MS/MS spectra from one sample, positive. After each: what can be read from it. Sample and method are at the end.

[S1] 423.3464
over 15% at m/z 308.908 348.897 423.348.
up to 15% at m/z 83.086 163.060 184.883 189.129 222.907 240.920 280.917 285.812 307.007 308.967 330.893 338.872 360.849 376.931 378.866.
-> Ion formula probably C24H48NaO4+. Another ion of the same compound would help confirm this. Much of the strong signal is not assigned to this ion. Retention time: 522 s.

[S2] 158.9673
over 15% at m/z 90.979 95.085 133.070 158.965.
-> Reads as inorganic or metal-containing ion. This scan alone may not settle the call. Retention time: 522 s.

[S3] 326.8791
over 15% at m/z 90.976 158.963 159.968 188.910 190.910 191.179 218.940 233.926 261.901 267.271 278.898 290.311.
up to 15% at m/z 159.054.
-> Reads as inorganic or metal-containing ion. This scan alone may not settle the call. Retention time: 528 s.

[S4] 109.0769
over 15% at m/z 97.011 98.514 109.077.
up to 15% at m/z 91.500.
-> Ion formula probably C6H9N2+. This scan alone may not settle the call. Retention time: 540 s.

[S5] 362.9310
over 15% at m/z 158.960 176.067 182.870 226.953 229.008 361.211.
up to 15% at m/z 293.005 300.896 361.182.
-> Reads as inorganic or metal-containing ion. This scan alone may not settle the call. Retention time: 545 s.

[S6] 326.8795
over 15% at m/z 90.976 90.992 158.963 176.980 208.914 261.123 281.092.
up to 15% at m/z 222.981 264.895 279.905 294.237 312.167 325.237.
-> Reads as inorganic or metal-containing ion. Retention time: 557 s.

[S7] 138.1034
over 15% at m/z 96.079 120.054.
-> Ion formula probably C7H12N3+. This scan alone may not settle the call. Retention time: 568 s.

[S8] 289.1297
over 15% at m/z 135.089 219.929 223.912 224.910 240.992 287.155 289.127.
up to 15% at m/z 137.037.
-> Ion formula probably C14H17N4O3+. This scan alone may not settle the call. Retention time: 574 s.

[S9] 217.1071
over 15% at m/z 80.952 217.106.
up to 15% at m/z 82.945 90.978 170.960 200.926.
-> Reads as inorganic or metal-containing ion. This scan alone may not settle the call. Retention time: 590 s.

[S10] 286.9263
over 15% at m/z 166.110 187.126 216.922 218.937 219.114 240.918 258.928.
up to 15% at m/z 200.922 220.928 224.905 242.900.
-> Reads as inorganic or metal-containing ion. This scan alone may not settle the call. Retention time: 594 s.

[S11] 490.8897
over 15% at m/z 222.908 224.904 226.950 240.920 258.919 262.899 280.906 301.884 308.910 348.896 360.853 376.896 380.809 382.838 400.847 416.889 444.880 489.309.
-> Neutral losses: CH2O2 to 444.880, C2H2O3 to 416.889. Retention time: 596 s.

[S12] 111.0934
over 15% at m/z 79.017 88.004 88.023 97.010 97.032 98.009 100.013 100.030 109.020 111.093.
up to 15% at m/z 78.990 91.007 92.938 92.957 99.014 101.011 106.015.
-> Ion formula probably C6H11N2+. Much of the strong signal is not assigned to this ion. Retention time: 598 s.

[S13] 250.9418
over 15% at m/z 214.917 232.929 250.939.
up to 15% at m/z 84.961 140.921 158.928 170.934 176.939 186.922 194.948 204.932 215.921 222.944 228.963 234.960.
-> Reads as inorganic or metal-containing ion. Retention time: 598 s.

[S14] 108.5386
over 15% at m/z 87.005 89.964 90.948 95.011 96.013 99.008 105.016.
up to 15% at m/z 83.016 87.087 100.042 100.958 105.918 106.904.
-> Reads as inorganic or metal-containing ion. This scan alone may not settle the call. Retention time: 600 s.

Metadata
Organism: Homo sapiens
Instrument: maXis
Clinical group: healthy
Extract: ethanol-water 1:1
Method: C18 reverse phase, ESI positive, maXis
Material: facial skin swab
Data set: Shiseido skin samples
